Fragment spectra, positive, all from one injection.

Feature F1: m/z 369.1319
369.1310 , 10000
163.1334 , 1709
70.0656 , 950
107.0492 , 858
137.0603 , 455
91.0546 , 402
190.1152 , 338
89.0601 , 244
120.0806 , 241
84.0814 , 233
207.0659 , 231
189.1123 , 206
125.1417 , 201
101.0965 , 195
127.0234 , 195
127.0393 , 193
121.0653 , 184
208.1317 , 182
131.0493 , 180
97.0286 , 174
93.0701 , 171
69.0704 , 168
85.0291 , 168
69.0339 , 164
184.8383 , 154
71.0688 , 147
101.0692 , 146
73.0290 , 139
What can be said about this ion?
By mass alone: 163.1334 C8H19O3+, 127.0393 C6H7O3+, 121.0653 C8H9O+, 107.0492 C7H7O+, 101.0965 C6H13O+, 97.0286 C5H5O2+, 93.0701 C7H9+, 91.0546 C7H7+, 89.0601 C4H9O2+, 85.0291 C4H5O2+, 84.0814 C5H10N+, 73.0290 C3H5O2+, 70.0656 C4H8N+, 69.0704 C5H9+, 69.0339 C4H5O+. No formula scored well. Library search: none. Observed at 8.5 min.

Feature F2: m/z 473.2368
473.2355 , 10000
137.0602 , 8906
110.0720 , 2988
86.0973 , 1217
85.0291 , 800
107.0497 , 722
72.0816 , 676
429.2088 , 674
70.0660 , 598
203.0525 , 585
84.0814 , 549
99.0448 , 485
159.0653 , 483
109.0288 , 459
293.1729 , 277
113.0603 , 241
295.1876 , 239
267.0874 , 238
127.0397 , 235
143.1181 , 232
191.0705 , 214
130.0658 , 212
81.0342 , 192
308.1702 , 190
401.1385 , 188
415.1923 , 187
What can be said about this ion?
Ion formula probably C19H33N6O8+. The call may need more than this one scan. (p = 0.70). Observed at 8.5 min.
Peak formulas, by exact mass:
  473.2355 C19H33N6O8+ precursor
  159.0653 C7H11O4+
  137.0602 C8H9O2+
  110.0720 C5H8N3+
  109.0288 C6H5O2+
  107.0497 C7H7O+
  99.0448 C5H7O2+
  86.0973 C5H12N+
  85.0291 C4H5O2+
  84.0814 C5H10N+
  72.0816 C4H10N+
  70.0660 C4H8N+

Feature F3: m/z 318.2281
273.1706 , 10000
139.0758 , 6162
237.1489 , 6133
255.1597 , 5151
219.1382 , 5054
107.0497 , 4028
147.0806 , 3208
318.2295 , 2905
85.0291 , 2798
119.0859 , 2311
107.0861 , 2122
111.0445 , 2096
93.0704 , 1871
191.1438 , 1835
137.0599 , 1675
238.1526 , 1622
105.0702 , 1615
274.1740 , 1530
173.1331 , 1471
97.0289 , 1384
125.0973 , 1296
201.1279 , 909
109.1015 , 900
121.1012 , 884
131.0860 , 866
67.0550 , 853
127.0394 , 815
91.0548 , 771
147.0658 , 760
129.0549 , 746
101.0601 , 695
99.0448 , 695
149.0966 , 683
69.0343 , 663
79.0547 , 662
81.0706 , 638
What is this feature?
Losses from the precursor: C2H7N to 273.1706. By mass alone: 147.0658 C6H11O4+, 129.0549 C6H9O3+, 111.0445 C6H7O2+, 109.1015 C8H13+, 107.0861 C8H11+, 107.0497 C7H7O+, 105.0702 C8H9+, 101.0601 C5H9O2+, 99.0448 C5H7O2+, 97.0289 C5H5O2+, 93.0704 C7H9+, 91.0548 C7H7+, 85.0291 C4H5O2+, 81.0706 C6H9+, 79.0547 C6H7+, 69.0343 C4H5O+, 67.0550 C5H7+. No formula scored well. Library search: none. Observed at 8.6 min.

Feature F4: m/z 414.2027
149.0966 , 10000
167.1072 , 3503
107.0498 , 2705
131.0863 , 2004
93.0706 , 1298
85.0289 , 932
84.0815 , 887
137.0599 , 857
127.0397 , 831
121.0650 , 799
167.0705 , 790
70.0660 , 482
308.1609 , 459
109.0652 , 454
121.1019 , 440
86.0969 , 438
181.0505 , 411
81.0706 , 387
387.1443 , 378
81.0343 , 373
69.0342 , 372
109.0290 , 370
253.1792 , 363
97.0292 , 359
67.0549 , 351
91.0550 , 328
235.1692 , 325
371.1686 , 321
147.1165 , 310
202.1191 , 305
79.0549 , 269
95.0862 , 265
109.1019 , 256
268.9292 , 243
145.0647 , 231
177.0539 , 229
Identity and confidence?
Formula candidates: C22H28N3O5+, score 0.61. The first would be C22H27N3O5 as [M+H]+. Under C22H28N3O5+: peaks explained: 181.0505 C9H9O4+, 167.1072 C10H15O2+, 167.0705 C9H11O3+, 149.0966 C10H13O+, 137.0599 C8H9O2+, 131.0863 C10H11+, 127.0397 C6H7O3+, 121.1019 C9H13+, 121.0650 C8H9O+, 109.0652 C7H9O+, 107.0498 C7H7O+, 93.0706 C7H9+, 86.0969 C5H12N+, 85.0289 C4H5O2+, 84.0815 C5H10N+, 70.0660 C4H8N+. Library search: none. Observed at 8.5 min.

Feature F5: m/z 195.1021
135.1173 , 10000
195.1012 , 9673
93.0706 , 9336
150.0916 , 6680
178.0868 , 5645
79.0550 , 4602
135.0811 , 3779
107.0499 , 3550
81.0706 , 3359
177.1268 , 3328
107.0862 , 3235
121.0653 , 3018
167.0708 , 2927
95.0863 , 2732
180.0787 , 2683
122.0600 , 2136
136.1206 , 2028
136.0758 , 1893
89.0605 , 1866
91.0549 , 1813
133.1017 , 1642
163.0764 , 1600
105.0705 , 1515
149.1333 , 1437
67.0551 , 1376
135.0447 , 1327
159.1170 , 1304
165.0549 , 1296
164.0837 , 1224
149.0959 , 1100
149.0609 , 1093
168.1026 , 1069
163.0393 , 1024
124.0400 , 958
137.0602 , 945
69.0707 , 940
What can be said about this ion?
C11H15O3+; most likely C11H14O3 as [M+H]+. No structure assigned. (p = 0.86). Observed at 8.5 min.
Peak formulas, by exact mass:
  195.1012 C11H15O3+ precursor
  180.0787 C10H12O3+•
  167.0708 C9H11O3+ loss of C2H4
  165.0549 C9H9O3+ loss of C2H6
  164.0837 C10H12O2+•
  163.0764 C10H11O2+ loss of CH4O
  149.0959 C10H13O+ loss of CH2O2
  149.0609 C9H9O2+ loss of C2H6O
  137.0602 C8H9O2+ loss of C3H6O
  135.0811 C9H11O+ loss of C2H4O2
  135.0447 C8H7O2+ loss of C3H8O
  133.1017 C10H13+ loss of CH2O3
  121.0653 C8H9O+ loss of C3H6O2
  107.0862 C8H11+ loss of C3H4O3
  107.0499 C7H7O+ loss of C4H8O2
  105.0705 C8H9+ loss of C3H6O3
  95.0863 C7H11+
  93.0706 C7H9+
  91.0549 C7H7+
  81.0706 C6H9+
  79.0550 C6H7+
  69.0707 C5H9+
  67.0551 C5H7+

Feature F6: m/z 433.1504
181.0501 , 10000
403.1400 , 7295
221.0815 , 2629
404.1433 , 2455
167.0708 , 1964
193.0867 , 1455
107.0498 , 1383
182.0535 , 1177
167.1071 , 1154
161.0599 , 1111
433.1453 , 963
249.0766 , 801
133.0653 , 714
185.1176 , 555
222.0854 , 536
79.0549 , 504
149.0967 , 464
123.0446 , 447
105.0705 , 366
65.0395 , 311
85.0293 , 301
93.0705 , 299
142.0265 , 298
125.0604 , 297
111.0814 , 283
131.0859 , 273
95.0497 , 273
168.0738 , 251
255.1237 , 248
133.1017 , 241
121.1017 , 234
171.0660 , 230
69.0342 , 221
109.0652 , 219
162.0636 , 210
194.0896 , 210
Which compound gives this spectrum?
C22H25O9+; most likely C22H24O9 as [M+H]+. No structure assigned. (p = 0.85). Observed at 8.5 min.
Possible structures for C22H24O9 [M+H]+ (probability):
  C=C(C(=O)c1cc(OC)c(O)c(OC)c1)C(CO)C(=O)c1cc(OC)c(O)c(OC)c1 0.18
  COc1cc(C2OC(=O)C3C(c4cc(OC)c(O)c(OC)c4)OCC23)cc(OC)c1O (in silico) 0.09
  other 0.73
Peak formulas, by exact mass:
  403.1400 C21H23O8+ loss of CH2O
  249.0766 C13H13O5+
  221.0815 C12H13O4+
  193.0867 C11H13O3+
  185.1176 C10H17O3+
  181.0501 C9H9O4+
  167.1071 C10H15O2+
  167.0708 C9H11O3+
  161.0599 C10H9O2+
  149.0967 C10H13O+
  133.0653 C9H9O+
  123.0446 C7H7O2+
  107.0498 C7H7O+
  79.0549 C6H7+

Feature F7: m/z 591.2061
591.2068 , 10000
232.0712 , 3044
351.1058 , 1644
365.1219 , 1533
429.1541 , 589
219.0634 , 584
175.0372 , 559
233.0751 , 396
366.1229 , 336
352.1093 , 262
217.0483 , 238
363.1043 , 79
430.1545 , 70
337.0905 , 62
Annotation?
Tentatively Citrusin B, COc1cc(C(O)C(CO)Oc2c(OC)cc(C=CCO)cc2OC)ccc1OC1OC(CO)C(O)C(O)C1O or a related isomer (C27H36O13, [M+Na]+). Likely class: Lignan glycosides. (p = 0.59). Observed at 8.5 min.
Possible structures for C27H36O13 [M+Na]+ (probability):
  Citrusin B, COc1cc(C(O)C(CO)Oc2c(OC)cc(C=CCO)cc2OC)ccc1OC1OC(CO)C(O)C(O)C1O 0.59
  other 0.41
Peak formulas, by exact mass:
  591.2068 C27H36NaO13+ precursor
  429.1541 C21H26NaO8+
  365.1219 C16H22NaO8+
  351.1058 C15H20NaO8+
  232.0712 C11H13NaO4+•
  219.0634 C10H12NaO4+
  217.0483 C10H10NaO4+
  175.0372 C8H8NaO3+

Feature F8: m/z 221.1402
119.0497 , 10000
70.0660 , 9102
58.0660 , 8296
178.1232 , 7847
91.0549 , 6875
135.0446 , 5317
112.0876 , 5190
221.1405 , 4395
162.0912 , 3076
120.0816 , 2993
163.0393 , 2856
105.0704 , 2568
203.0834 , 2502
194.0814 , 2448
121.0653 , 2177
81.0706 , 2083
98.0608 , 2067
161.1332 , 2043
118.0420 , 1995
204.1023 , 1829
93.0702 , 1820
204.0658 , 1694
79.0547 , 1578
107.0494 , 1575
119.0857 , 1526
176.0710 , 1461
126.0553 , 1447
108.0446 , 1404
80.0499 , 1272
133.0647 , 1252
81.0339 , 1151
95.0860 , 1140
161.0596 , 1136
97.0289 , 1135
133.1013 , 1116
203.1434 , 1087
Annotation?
Ion formula probably C11H17N4O+. (p = 0.65). Observed at 8.5 min.
Peak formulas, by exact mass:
  221.1405 C11H17N4O+ precursor
  162.0912 C8H10N4+•
  161.0596 C8H7N3O+•
  133.0647 C9H9O+ loss of C2H8N4
  126.0553 C4H6N4O+•
  121.0653 C8H9O+
  120.0816 C8H10N+
  119.0857 C9H11+
  119.0497 C8H7O+
  118.0420 C8H6O+•
  112.0876 C5H10N3+
  108.0446 C6H6NO+
  107.0494 C7H7O+
  105.0704 C8H9+
  98.0608 C5H8NO+
  95.0860 C7H11+
  93.0702 C7H9+
  91.0549 C7H7+
  81.0706 C6H9+
  81.0339 C5H5O+
  80.0499 C5H6N+
  79.0547 C6H7+
  70.0660 C4H8N+
  58.0660 C3H8N+

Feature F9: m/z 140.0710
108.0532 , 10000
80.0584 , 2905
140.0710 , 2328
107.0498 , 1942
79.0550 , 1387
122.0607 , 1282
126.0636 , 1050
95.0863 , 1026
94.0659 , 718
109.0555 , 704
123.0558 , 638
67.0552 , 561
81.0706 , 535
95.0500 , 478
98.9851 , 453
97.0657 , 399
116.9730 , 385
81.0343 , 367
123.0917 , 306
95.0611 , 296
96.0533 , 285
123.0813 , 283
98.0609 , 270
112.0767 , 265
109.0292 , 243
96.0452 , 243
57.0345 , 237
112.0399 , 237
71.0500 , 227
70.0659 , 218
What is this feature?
The ion is C7H10NO2+. Some main peaks are unassigned, so the spectrum may be mixed. Observed at 8.5 min.

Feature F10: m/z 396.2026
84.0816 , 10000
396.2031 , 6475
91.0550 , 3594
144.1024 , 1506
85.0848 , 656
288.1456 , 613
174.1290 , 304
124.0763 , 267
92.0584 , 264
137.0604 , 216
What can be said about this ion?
Ion formula probably C20H30NO7+. (p = 0.72). Observed at 8.5 min.
Peak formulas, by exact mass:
  396.2031 C20H30NO7+ precursor
  288.1456 C13H22NO6+
  144.1024 C7H14NO2+
  91.0550 C7H7+
  84.0816 C5H10N+

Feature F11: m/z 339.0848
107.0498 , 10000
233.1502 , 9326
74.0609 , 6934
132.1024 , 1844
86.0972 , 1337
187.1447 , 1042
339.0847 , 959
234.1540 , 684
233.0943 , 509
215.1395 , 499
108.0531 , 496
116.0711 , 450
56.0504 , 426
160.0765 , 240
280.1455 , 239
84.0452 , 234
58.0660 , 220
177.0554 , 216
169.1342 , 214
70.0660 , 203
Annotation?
By mass alone: 132.1024 C6H14NO2+, 107.0498 C7H7O+, 86.0972 C5H12N+, 74.0609 C3H8NO+. No formula scored well. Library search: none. Observed at 8.5 min.

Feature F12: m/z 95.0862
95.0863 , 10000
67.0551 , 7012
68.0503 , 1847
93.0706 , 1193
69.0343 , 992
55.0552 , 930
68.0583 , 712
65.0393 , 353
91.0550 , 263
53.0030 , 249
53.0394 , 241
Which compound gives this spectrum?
Losses from the precursor: C2H4 to 67.0551. By mass alone: 93.0706 C7H9+, 67.0551 C5H7+, 65.0393 C5H5+. No formula scored well. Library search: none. Observed at 8.5 min.

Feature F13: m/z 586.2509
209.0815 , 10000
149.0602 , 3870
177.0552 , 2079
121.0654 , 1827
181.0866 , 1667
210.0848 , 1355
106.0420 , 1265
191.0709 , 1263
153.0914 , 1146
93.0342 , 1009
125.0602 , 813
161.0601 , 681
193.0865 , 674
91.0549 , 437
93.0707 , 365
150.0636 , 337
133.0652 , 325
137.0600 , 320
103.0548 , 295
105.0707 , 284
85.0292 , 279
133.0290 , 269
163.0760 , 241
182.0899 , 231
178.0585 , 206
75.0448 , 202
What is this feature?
Tentatively Citrusin B, COc1cc(C(O)C(CO)Oc2c(OC)cc(C=CCO)cc2OC)ccc1OC1OC(CO)C(O)C(O)C1O or a related isomer (C27H36O13, [M+NH4]+). (p = 0.52). Observed at 8.5 min.
Possible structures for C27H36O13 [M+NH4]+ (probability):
  Citrusin B, COc1cc(C(O)C(CO)Oc2c(OC)cc(C=CCO)cc2OC)ccc1OC1OC(CO)C(O)C(O)C1O 0.30
  Guaiacylglycerol beta-sinapyl ether 7-O-glucoside, COc1cc(C(OC2OC(CO)C(O)C(O)C2O)C(CO)Oc2c(OC)cc(C=CCO)cc2OC)ccc1O 0.11
  COc1cc(C(O)C(CO)Oc2c(OC)cc(C=CCOC3OC(CO)C(O)C(O)C3O)cc2OC)ccc1O 0.03
  other 0.56
Peak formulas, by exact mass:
  209.0815 C11H13O4+
  193.0865 C11H13O3+
  191.0709 C11H11O3+
  181.0866 C10H13O3+
  177.0552 C10H9O3+
  161.0601 C10H9O2+
  153.0914 C9H13O2+
  149.0602 C9H9O2+
  125.0602 C7H9O2+
  121.0654 C8H9O+
  106.0420 C7H6O+•
  93.0342 C6H5O+
  91.0549 C7H7+

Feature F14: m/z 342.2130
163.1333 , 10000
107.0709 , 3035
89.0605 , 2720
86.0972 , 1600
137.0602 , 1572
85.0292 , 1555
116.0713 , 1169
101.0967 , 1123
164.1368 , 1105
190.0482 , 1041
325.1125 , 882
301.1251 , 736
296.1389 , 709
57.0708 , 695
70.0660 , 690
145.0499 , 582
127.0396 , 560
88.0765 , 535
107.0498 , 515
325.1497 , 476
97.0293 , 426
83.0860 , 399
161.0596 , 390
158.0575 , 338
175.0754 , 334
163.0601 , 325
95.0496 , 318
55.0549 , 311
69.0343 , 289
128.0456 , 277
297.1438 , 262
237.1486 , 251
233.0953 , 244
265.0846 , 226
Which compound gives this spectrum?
[M+NH4]+ of C14H28O8; probably CCCCOCCOCCOC1OC(CO)C(O)C(O)C1O or a near isomer. Likely class: Organooxygen compounds. (p = 0.73). Observed at 8.5 min.
Possible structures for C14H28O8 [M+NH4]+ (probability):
  CCCCOCCOCCOC1OC(CO)C(O)C(O)C1O 0.73
  other 0.27
Peak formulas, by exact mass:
  163.1333 C8H19O3+
  145.0499 C6H9O4+
  137.0602 C8H9O2+
  127.0396 C6H7O3+
  107.0709 C4H11O3+
  107.0498 C7H7O+
  101.0967 C6H13O+
  97.0293 C5H5O2+
  89.0605 C4H9O2+
  85.0292 C4H5O2+
  57.0708 C4H9+

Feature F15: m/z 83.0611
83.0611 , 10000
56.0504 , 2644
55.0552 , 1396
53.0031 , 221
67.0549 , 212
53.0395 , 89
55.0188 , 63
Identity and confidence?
Ion formula probably C4H7N2+. (p = 0.83). Observed at 8.6 min.
Possible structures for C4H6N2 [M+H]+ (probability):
  Fomepizole, Cc1cn[nH]c1 0.09
  4-methylimidazole, Cc1cnc[nH]1 0.07
  1-Methylimidazole, Cn1ccnc1 0.05
  2-Methylimidazole, Cc1ncc[nH]1 0.04
  other 0.75
Peak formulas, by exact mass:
  83.0611 C4H7N2+ precursor
  56.0504 C3H6N+ loss of HCN

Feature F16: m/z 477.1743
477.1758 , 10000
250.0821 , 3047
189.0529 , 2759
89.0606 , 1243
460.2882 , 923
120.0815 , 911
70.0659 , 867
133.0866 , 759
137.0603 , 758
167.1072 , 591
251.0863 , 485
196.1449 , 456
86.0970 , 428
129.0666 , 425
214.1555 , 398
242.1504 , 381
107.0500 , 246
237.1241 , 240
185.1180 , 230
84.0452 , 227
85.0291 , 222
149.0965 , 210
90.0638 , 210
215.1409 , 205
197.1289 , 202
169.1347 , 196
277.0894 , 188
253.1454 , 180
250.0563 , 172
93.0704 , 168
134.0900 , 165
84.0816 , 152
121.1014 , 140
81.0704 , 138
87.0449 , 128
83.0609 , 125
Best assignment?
By mass alone: 169.1347 C9H17N2O+, 149.0965 C10H13O+, 133.0866 C6H13O3+, 129.0666 C5H9N2O2+, 120.0815 C8H10N+, 107.0500 C7H7O+, 93.0704 C7H9+, 89.0606 C4H9O2+, 86.0970 C5H12N+, 85.0291 C4H5O2+, 84.0452 C4H6NO+, 70.0659 C4H8N+. No formula scored well. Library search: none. Observed at 8.5 min.

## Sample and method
Organism or sample type: Cyrtopodium glutiniferum
Acquired on: Q Exactive Plus
Preparation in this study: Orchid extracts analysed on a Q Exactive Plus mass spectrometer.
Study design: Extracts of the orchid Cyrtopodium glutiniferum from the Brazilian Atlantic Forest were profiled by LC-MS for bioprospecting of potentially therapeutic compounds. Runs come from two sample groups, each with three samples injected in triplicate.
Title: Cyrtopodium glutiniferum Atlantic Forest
